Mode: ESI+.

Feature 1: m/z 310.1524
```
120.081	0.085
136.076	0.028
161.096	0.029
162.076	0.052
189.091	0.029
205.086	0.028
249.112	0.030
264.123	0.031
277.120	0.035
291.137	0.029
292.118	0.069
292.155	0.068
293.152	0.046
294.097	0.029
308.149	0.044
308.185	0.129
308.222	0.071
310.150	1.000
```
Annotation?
Low-mass fragments fit 120.081 C8H10N+. No formula scored well. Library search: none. Retention 4.2 min.

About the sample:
Listed for the study as a whole: Synechococcus, environmental samples
Instrument: Q Exactive HF-X
Preparation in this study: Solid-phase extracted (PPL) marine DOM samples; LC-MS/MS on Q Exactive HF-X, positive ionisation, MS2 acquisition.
Method: positive mode, MS2, Q Exactive HF-X
Project: DOM Interlab-LCMS 2021 - lab 18
Keywords: DOM, Interlab LCMS
